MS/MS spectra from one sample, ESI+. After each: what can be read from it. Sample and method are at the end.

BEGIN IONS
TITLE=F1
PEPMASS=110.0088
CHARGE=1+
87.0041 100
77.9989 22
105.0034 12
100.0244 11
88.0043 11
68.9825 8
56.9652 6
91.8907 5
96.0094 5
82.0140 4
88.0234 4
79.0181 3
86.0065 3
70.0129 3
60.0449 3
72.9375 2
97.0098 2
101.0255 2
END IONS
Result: Probably not a sample metabolite as such: magnesium adduct ion, MgC3H4NO2+. RT = 219 s

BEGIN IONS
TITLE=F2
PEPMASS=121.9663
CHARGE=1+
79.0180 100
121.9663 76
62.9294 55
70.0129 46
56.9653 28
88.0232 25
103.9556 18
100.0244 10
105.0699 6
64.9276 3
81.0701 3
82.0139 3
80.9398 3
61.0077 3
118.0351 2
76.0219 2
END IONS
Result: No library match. No confident formula. Precursor loses H2O to 103.9556. RT = 211 s

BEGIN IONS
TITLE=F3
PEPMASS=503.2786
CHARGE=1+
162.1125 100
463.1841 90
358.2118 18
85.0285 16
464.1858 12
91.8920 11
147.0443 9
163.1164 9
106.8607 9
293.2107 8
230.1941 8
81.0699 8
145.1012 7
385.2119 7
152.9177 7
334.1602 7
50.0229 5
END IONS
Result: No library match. No confident formula. Low-mass fragments fit 162.1125 C7H16NO3+, 145.1012 C11H13+, 85.0285 C4H5O2+, 81.0699 C6H9+. RT = 203 s

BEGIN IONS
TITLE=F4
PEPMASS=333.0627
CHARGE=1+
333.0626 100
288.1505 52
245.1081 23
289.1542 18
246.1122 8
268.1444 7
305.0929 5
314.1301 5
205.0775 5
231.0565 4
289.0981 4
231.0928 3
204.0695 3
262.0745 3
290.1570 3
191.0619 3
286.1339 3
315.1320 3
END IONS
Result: Ion formula C12H14N4NaO4S+; adduct and structure open. Another ion of the same compound would help confirm this. RT = 206 s

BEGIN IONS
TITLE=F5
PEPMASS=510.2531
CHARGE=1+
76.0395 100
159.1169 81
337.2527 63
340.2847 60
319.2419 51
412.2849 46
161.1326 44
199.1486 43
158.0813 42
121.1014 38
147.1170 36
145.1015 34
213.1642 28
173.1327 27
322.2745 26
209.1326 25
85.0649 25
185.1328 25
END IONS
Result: Ion formula probably C26H40NO7S+. Likely class: Steroids and steroid derivatives. RT = 224 s.
Peak assignments: 76.0395 = C2H6NO2+; 85.0649 = C5H9O+; 121.1014 = C9H13+; 145.1015 = C11H13+; 147.1170 = C11H15+; 158.0813 = C7H12NO3+; 159.1169 = C12H15+; 161.1326 = C12H17+; 173.1327 = C13H17+; 185.1328 = C14H17+; 199.1486 = C15H19+; 209.1326 = C16H17+; 213.1642 = C16H21+; 319.2419 = C24H31+; 322.2745 = C20H36NO2+; 337.2527 = C24H33O+; 412.2849 = C26H38NO3+ loss of H2O4S

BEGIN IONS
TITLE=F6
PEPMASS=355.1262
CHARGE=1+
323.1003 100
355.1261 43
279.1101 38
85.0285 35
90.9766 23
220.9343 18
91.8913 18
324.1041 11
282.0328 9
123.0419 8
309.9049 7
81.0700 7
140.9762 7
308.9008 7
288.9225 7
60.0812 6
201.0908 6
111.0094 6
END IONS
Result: Likely formula C17H20N2O5 ([M+Na]+, ion C17H20N2NaO5+). Another ion of the same compound would help confirm this. RT = 199 s.
Peak assignments: 60.0812 = C3H10N+; 81.0700 = C6H9+; 85.0285 = C4H5O2+; 123.0419 = C5H8NaO2+; 201.0908 = C13H13O2+; 279.1101 = C15H16N2NaO2+ loss of C2H4O3; 323.1003 = C16H16N2NaO4+ loss of CH4O; 355.1261 = precursor

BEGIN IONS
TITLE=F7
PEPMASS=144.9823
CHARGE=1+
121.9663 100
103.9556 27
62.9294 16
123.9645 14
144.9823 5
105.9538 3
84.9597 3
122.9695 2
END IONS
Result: Reads as inorganic or metal-containing ion. RT = 197 s

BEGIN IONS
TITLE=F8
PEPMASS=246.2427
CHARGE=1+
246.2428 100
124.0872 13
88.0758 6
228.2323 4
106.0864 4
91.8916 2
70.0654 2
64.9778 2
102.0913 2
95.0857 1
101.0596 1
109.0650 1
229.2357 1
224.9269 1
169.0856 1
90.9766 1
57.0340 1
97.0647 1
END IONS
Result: Ion formula C14H32NO2+; adduct and structure open. Likely class: Fatty Acyls. RT = 225 s.
Peak assignments: 57.0340 = C3H5O+; 95.0857 = C7H11+; 97.0647 = C6H9O+; 101.0596 = C5H9O2+; 228.2323 = C14H30NO+ loss of H2O; 246.2428 = precursor

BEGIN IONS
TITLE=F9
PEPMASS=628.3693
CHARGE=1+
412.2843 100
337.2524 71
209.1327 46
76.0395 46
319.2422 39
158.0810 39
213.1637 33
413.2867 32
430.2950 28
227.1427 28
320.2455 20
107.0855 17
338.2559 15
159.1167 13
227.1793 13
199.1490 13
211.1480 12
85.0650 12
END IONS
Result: Likely formula C32H53NO11 ([M+H]+, ion C32H54NO11+). RT = 217 s.
Possible structures for C32H53NO11 [M+H]+ (probability): 8% CC(CCC(=O)NCC(=O)O)C1CCC2C3C(O)CC4CC(OC5OC(CO)C(O)C(O)C5O)CCC4(C)C3CC(O)C12C (in silico); 3% CC(CCC(=O)NCC(=O)O)C1CCC2C3C(O)CC4CC(O)CCC4(C)C3CC(OC3OC(CO)C(O)C(O)C3O)C12C (in silico); 89% none of these
Peak assignments: 76.0395 = C2H6NO2+; 85.0650 = C5H9O+; 107.0855 = C8H11+; 158.0810 = C7H12NO3+; 159.1167 = C12H15+; 199.1490 = C15H19+; 209.1327 = C16H17+; 211.1480 = C16H19+; 213.1637 = C16H21+; 227.1427 = C16H19O+; 227.1793 = C17H23+; 319.2422 = C24H31+; 337.2524 = C24H33O+; 430.2950 = C26H40NO4+

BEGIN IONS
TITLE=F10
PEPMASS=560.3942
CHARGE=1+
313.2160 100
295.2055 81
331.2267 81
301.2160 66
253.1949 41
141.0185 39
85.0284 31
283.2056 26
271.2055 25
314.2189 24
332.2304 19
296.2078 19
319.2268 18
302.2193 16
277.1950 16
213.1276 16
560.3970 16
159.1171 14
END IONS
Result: Ion formula probably C33H54NO6+. RT = 202 s.
Peak assignments: 85.0284 = C4H5O2+; 141.0185 = C6H5O4+; 159.1171 = C12H15+; 213.1276 = C15H17O+; 253.1949 = C19H25+; 271.2055 = C19H27O+; 277.1950 = C21H25+; 283.2056 = C20H27O+; 295.2055 = C21H27O+; 301.2160 = C20H29O2+; 313.2160 = C21H29O2+; 319.2268 = C20H31O3+; 331.2267 = C21H31O3+; 560.3970 = precursor

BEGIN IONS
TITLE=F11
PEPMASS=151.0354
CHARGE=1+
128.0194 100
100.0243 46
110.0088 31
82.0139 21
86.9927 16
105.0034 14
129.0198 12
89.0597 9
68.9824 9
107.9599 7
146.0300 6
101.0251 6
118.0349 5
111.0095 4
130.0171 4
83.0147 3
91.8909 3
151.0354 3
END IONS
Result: Probably not a sample metabolite as such: magnesium adduct ion, MgC5H7N2O2+. RT = 213 s

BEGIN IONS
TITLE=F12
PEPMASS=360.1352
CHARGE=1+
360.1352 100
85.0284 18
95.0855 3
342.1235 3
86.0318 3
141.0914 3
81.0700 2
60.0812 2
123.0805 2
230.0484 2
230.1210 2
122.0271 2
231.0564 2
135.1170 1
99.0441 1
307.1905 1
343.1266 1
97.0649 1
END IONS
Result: Ion formula probably C18H19FN3O4+. RT = 206 s.
Possible structures for C18H18FN3O4 [M+H]+ (probability): 11% O=CN1CCN(c2cc3c(cc2F)c(=O)c(C(=O)O)cn3C2CC2)CC1; 89% none of these
Peak assignments: 60.0812 = C3H10N+; 81.0700 = C6H9+; 85.0284 = C4H5O2+; 95.0855 = C7H11+; 97.0649 = C6H9O+; 99.0441 = C5H7O2+; 122.0271 = C6H3FN2+•; 123.0805 = C8H11O+; 135.1170 = C10H15+; 141.0914 = C8H13O2+; 230.1210 = C14H15FN2+•; 360.1352 = precursor

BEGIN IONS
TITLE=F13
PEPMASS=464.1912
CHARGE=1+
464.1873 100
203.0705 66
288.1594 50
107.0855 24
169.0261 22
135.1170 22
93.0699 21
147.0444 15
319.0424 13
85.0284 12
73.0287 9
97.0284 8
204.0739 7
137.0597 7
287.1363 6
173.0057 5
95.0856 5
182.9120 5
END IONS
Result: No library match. No confident formula. Precursor loses C6H8O6 to 288.1594. Low-mass fragments fit 135.1170 C10H15+, 107.0855 C8H11+, 97.0284 C5H5O2+, 95.0856 C7H11+, 93.0699 C7H9+, 85.0284 C4H5O2+, 73.0287 C3H5O2+. RT = 199 s

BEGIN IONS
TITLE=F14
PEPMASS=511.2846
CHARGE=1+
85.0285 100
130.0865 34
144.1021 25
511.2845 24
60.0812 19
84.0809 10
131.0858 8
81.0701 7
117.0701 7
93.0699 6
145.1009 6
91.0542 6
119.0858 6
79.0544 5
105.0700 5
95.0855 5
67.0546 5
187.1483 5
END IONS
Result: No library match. Formula candidates: C22H43N2O11+, score 0.08. Low-mass fragments fit 145.1009 C11H13+, 144.1021 C7H14NO2+, 131.0858 C10H11+, 130.0865 C6H12NO2+, 119.0858 C9H11+, 117.0701 C9H9+, 105.0700 C8H9+, 95.0855 C7H11+, 93.0699 C7H9+, 91.0542 C7H7+, 85.0285 C4H5O2+, 84.0809 C5H10N+, 81.0701 C6H9+, 79.0544 C6H7+, 67.0546 C5H7+, 60.0812 C3H10N+. Commonly read as 85.0285 (the acylcarnitine marker), though other structures fit. RT = 216 s

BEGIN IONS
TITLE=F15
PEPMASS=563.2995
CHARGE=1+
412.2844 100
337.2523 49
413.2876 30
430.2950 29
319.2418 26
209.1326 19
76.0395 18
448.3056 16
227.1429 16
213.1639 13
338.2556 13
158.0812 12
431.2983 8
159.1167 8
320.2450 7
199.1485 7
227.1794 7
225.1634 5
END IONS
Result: Ion formula C26H47N2O9S+; adduct and structure open. RT = 217 s

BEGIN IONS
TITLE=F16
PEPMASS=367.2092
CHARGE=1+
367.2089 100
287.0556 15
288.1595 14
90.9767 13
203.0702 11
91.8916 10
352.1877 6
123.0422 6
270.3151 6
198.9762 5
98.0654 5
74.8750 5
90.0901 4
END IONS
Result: Ion formula probably C18H32NaO6+. This scan alone may not settle the call. RT = 212 s

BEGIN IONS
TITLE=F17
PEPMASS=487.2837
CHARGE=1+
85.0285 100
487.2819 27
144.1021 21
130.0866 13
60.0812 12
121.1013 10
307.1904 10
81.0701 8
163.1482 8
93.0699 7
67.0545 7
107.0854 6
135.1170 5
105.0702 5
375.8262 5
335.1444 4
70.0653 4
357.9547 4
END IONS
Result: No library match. No confident formula. Low-mass fragments fit 163.1482 C12H19+, 144.1021 C7H14NO2+, 135.1170 C10H15+, 130.0866 C6H12NO2+, 121.1013 C9H13+, 107.0854 C8H11+, 93.0699 C7H9+, 85.0285 C4H5O2+, 81.0701 C6H9+, 67.0545 C5H7+, 60.0812 C3H10N+. Commonly read as 85.0285 (the acylcarnitine marker), though other structures fit. RT = 215 s

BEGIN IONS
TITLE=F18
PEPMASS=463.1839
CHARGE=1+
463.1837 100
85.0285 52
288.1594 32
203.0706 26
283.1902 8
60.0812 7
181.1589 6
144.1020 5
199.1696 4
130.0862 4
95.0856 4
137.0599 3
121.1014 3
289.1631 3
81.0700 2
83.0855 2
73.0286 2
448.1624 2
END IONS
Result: [M+Na]+ of C24H28N2O6; probably Diferuloyl putrescine, COc1cc(C=CC(=O)NCCCCNC(=O)C=Cc2ccc(O)c(OC)c2)ccc1O or a near isomer. Likely class: Cinnamic acids and derivatives. Another ion of the same compound would help confirm this. RT = 209 s.
Peak assignments: 60.0812 = C3H10N+; 73.0286 = C3H5O2+; 81.0700 = C6H9+; 83.0855 = C6H11+; 85.0285 = C4H5O2+; 95.0856 = C7H11+; 121.1014 = C9H13+; 130.0862 = C6H12NO2+; 137.0599 = C8H9O2+; 144.1020 = C7H14NO2+; 181.1589 = C12H21O+; 199.1696 = C12H23O2+; 203.0706 = C12H11O3+; 288.1594 = C17H22NO3+; 463.1837 = precursor

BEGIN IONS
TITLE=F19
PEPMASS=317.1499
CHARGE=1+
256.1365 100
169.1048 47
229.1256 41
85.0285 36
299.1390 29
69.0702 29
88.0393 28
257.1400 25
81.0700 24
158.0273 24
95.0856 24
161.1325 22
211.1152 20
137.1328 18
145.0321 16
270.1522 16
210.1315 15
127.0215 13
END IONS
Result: Ion formula probably C17H21N2O4+. This scan alone may not settle the call. RT = 225 s

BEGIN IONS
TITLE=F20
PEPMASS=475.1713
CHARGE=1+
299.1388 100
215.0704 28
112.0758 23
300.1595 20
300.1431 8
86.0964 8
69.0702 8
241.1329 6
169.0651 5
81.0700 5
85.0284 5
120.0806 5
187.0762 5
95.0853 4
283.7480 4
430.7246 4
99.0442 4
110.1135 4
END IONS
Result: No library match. No confident formula. Precursor loses C6H8O6 to 299.1388. Low-mass fragments fit 120.0806 C8H10N+, 112.0758 C6H10NO+, 86.0964 C5H12N+, 85.0284 C4H5O2+, 81.0700 C6H9+, 69.0702 C5H9+. RT = 209 s

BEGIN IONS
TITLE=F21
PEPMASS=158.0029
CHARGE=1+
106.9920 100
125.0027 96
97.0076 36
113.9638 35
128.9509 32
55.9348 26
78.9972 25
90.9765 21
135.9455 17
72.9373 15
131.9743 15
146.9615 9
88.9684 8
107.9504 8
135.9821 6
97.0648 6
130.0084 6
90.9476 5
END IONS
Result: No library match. No confident formula. RT = 207 s

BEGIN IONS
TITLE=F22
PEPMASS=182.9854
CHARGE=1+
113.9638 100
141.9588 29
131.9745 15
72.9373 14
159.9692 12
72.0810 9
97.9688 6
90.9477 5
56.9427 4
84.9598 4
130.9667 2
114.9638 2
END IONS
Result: Reads as inorganic or metal-containing ion. RT = 205 s

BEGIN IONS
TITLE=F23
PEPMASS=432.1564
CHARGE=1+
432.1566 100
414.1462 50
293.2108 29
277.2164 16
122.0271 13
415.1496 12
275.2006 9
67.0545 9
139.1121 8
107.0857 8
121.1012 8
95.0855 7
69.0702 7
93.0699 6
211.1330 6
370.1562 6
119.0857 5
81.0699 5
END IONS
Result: [M+H]+ of C21H22FN3O6; best candidate, uncertain: O=C(O)CCC(=O)N1CCN(c2cc3c(cc2F)c(=O)c(C(=O)O)cn3C2CC2)CC1. Likely class: Quinolines and derivatives. This scan alone may not settle the call. RT = 208 s.
Possible structures for C21H22FN3O6 [M+H]+ (probability): 62% O=C(O)CCC(=O)N1CCN(c2cc3c(cc2F)c(=O)c(C(=O)O)cn3C2CC2)CC1; 38% none of these
Peak assignments: 67.0545 = C5H7+; 69.0702 = C5H9+; 81.0699 = C6H9+; 93.0699 = C7H9+; 95.0855 = C7H11+; 107.0857 = C8H11+; 119.0857 = C9H11+; 121.1012 = C9H13+; 122.0271 = C6H3FN2+•; 139.1121 = C9H15O+; 211.1330 = C12H19O3+; 370.1562 = C20H21FN3O3+ loss of CH2O3; 414.1462 = C21H21FN3O5+ loss of H2O; 432.1566 = precursor

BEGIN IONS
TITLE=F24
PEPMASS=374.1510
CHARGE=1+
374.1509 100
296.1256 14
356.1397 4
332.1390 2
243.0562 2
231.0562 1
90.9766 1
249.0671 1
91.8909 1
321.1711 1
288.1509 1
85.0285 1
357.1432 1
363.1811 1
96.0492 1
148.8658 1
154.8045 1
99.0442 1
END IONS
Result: Ion formula C19H21FN3O4+; adduct and structure open. This scan alone may not settle the call. RT = 211 s

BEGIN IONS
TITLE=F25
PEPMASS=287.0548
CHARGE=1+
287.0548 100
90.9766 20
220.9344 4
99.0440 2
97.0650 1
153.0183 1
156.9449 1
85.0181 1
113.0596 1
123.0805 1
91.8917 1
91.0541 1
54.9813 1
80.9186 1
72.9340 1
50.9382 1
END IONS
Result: Reads as inorganic or metal-containing ion. RT = 206 s

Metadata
Source: Homo sapiens
Mass spectrometer: Q Exactive
Preparation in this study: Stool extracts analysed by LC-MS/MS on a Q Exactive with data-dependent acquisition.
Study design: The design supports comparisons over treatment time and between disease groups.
Time: week 2
Material: feces
Clinical group: Crohn's disease
Project: Untargeted Metabolomics Samples UCSD
